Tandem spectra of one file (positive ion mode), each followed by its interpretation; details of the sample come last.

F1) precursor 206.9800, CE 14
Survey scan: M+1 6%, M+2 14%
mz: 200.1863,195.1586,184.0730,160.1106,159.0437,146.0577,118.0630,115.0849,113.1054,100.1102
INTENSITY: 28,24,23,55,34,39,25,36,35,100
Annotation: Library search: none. No confident formula. RT 4.9 min.

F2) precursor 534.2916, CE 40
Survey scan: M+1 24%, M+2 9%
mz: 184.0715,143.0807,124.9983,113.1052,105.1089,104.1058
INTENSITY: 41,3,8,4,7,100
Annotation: Tentatively the lipid LPC 16:0 (C24H50NO7P, [M+K]+). Confidence 0.54. RT 4.9 min.
Peak assignments: m/z 104.1058 C5H14NO+

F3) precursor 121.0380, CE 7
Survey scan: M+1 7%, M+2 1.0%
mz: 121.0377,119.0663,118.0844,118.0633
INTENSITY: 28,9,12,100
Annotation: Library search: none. No confident formula. RT 4.8 min.

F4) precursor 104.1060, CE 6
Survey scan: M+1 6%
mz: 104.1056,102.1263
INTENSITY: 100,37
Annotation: The ion is C5H14NO+. Possibly formed in the source. RT 4.7 min.

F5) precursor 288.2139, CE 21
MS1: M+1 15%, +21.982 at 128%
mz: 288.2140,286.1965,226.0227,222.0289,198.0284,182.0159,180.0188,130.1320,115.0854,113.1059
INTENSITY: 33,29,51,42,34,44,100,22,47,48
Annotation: Tentative composition C15H30NO4+. This scan alone may not settle the call. Some main peaks are unassigned, so the spectrum may be mixed. RT 4.7 min.

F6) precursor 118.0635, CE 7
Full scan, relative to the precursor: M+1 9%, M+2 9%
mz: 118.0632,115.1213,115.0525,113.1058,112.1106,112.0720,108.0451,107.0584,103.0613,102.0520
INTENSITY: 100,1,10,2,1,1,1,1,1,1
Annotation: Tentative composition C8H8N+. Possibly formed in the source. RT 5.0 min.

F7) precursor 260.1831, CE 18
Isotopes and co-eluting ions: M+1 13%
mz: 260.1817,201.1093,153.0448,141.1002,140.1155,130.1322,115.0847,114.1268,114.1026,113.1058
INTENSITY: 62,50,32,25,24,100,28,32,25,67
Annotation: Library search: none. No confident formula. Precursor loses C3H9N to 201.1093, C6H10O4 to 114.1268. Small ions: 130.1322 C6H16N3+, 114.1268 C7H16N+, 113.1058 C6H13N2+. RT 5.0 min.

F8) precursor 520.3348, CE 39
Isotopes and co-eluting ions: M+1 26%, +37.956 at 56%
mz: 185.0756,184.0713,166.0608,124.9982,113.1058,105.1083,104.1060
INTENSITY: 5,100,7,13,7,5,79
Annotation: Likely formula C26H50NO7P ([M+H]+, ion C26H51NO7P+). Likely class: Glycerophospholipids. Confidence 0.94. RT 4.9 min.
Peak assignments: m/z 184.0713 C5H15NO4P+ | m/z 166.0608 C5H13NO3P+ | m/z 124.9982 C2H6O4P+ | m/z 104.1060 C5H14NO+

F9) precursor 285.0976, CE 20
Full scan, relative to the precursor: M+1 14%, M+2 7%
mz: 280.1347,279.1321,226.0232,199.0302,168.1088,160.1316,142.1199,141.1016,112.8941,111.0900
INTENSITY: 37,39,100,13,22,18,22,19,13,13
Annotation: Tentative composition C14H18KN2O2+. Another ion of the same compound would help confirm this. Some main peaks are unassigned, so the spectrum may be mixed. RT 4.9 min.

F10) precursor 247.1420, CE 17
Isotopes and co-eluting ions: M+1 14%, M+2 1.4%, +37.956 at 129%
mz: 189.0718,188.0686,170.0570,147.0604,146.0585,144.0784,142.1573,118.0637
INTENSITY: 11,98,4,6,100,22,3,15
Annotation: The ion is C14H19N2O2+. Likely class: Carboxylic acids and derivatives. This scan alone may not settle the call. Confidence 0.98. RT 4.9 min.
Peak assignments: m/z 188.0686 C11H10NO2+ | m/z 146.0585 C9H8NO+ | m/z 118.0637 C8H8N+

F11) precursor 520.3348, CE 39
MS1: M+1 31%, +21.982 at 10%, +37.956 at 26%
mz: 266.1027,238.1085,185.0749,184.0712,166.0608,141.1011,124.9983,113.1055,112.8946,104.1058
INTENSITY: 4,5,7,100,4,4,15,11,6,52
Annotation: Likely formula C26H50NO7P ([M+H]+, ion C26H51NO7P+). Likely class: Glycerophospholipids. Confidence 0.93. RT 4.8 min.
Peak assignments: m/z 184.0712 C5H15NO4P+ | m/z 166.0608 C5H13NO3P+ | m/z 124.9983 C2H6O4P+ | m/z 104.1058 C5H14NO+

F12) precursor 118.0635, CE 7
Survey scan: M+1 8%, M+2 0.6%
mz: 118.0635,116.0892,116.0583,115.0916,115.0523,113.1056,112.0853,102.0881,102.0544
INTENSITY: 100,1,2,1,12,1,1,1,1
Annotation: The ion is C8H8N+. Possibly formed in the source. RT 4.8 min.

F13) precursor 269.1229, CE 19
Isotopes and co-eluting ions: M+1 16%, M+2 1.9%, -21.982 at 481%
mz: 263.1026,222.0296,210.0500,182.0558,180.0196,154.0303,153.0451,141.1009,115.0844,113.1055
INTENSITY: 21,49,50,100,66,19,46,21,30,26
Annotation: The ion is C14H18N2NaO2+. Another ion of the same compound would help confirm this. RT 4.7 min.

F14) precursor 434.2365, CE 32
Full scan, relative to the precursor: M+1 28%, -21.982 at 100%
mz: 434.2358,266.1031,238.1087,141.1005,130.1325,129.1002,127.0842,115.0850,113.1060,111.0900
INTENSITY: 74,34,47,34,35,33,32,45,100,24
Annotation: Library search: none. No confident formula. Small ions: 130.1325 C6H16N3+, 115.0850 C5H11N2O+, 113.1060 C6H13N2+, 111.0900 C6H11N2+. RT 5.0 min.

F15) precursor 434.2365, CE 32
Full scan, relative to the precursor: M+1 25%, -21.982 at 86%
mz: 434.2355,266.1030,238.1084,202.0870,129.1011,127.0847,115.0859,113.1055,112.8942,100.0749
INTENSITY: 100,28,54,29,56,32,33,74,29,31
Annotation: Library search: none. No confident formula. Small ions: 115.0859 C5H11N2O+, 113.1055 C6H13N2+. RT 4.8 min.

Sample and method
Organism: Homo sapiens
Mass spectrometer: Agilent 6550 QTOF
This injection: clinical group: unexplained infertility; method: HILIC positive mode; material: follicular fluid; sample source: Follicular fluid; fertility status: UI
Data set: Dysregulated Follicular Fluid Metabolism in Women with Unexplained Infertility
